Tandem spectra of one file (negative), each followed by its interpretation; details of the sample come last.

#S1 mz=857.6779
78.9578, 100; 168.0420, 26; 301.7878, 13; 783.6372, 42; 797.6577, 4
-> The ion is C48H94N2O8P-. It comes off at 405 s. Energy setting: 40.

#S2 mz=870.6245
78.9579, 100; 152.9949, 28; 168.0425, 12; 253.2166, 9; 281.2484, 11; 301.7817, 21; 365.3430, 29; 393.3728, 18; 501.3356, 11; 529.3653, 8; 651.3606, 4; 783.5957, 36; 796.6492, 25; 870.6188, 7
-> The ion is C48H89NO10P-. It comes off at 404 s. Energy setting: 40.

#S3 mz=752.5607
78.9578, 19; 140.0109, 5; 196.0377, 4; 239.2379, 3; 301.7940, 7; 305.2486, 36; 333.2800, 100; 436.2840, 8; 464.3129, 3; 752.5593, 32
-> Ion C43H79NO7P-, likely [M-H]- of C43H80NO7P; structure open. Class: Glycerophospholipids. A better scan would help confirm this. (p = 0.92). It comes off at 405 s. Energy setting: 40.
Fragment ions: 752.5593 C43H79NO7P- (precursor); 436.2840 C21H43NO6P-; 333.2800 C22H37O2-; 305.2486 C20H33O2-; 140.0109 C2H7NO4P-

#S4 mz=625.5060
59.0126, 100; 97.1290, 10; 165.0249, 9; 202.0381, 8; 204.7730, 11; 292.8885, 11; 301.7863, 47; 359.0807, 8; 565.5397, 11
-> Best ion formula, uncertain: C37H69O7-. A better scan would help confirm this. It comes off at 404 s. Energy setting: 40.

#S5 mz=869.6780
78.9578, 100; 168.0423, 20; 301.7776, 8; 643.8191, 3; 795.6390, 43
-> The ion is C49H94N2O8P-. It comes off at 404 s. Energy setting: 40.

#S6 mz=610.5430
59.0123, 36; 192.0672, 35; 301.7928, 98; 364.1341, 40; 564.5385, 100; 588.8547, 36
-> The ion is C37H72NO5-. Some main peaks are unassigned, so the spectrum may be mixed. It comes off at 403 s. Energy setting: 40.

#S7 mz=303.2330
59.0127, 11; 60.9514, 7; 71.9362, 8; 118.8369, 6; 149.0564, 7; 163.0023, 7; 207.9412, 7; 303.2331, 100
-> The ion is C20H31O2-. A better scan would help confirm this. It comes off at 404 s. Energy setting: 40.

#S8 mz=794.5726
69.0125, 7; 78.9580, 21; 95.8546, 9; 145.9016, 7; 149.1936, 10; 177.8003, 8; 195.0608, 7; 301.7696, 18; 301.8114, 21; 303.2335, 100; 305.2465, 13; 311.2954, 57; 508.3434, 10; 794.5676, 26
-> The ion is C45H81NO8P-. Class: Glycerophospholipids. A better scan would help confirm this. (p = 0.98). It comes off at 404 s. Energy setting: 40.
Fragment ions: 794.5676 C45H81NO8P- (precursor); 311.2954 C20H39O2-; 303.2335 C20H31O2-; 78.9580 O3P-

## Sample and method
Sample origin: Homo sapiens
Instrument: Thermo Q Exactive HF hybrid Orbitrap
Material: A549 cells
Time: 4 days
Strain: A549
Treatment: mock infection (DMEM only)
Study: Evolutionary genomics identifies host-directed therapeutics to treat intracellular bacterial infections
